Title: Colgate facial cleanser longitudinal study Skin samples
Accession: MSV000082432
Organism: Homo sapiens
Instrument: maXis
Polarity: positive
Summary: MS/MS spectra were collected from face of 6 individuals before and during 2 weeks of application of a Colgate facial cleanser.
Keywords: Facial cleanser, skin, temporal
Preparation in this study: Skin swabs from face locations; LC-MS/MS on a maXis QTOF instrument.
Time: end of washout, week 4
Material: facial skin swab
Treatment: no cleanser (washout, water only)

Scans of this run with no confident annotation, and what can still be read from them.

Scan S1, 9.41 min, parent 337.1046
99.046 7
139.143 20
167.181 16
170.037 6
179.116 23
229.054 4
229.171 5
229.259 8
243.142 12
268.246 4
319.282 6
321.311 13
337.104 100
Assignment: Ion formula probably C18H18NaO5+. This scan alone may not settle the call.

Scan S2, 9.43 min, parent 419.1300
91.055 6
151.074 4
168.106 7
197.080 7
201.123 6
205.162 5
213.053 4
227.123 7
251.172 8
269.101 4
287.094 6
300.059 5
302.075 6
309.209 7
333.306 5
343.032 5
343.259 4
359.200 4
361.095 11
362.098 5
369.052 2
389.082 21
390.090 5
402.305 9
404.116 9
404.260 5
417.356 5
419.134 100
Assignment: Ion formula probably C21H23O9+. This scan alone may not settle the call.

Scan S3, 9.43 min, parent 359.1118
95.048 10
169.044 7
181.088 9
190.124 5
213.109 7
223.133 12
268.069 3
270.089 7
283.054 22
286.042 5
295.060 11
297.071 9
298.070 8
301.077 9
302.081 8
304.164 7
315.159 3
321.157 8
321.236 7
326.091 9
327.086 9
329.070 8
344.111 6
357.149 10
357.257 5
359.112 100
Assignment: Ion formula probably C19H19O7+.

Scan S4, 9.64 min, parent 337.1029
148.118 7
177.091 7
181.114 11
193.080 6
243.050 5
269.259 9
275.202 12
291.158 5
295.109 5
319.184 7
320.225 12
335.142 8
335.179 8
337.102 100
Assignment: Ion formula probably C18H18NaO5+. This scan alone may not settle the call.

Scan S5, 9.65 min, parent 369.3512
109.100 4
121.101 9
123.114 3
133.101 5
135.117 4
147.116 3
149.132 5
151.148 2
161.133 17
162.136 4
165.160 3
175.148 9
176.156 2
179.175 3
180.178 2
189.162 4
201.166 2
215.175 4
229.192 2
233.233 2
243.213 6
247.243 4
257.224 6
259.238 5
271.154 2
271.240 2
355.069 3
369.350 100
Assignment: The ion is C27H45+.

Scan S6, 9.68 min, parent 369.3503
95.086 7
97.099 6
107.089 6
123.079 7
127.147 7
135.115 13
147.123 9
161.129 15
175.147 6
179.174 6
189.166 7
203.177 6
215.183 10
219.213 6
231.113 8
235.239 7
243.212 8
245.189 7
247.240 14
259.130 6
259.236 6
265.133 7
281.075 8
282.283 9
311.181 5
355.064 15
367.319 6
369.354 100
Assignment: Fragments with one fitting formula: 147.123 C5H15N4O+, 127.147 C9H19+, 97.099 C7H13+, 95.086 C7H11+. No confident formula. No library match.

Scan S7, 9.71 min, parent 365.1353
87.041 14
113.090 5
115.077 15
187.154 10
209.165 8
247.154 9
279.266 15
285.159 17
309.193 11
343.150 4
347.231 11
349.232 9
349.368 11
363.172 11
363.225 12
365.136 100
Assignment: Ion formula probably C20H22NaO5+. Another ion of the same compound would help confirm this.

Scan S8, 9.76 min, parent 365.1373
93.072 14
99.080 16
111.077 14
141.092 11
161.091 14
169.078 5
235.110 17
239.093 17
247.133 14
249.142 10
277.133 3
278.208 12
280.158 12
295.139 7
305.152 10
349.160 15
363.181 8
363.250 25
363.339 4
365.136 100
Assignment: Ion formula probably C20H22NaO5+. Another ion of the same compound would help confirm this.
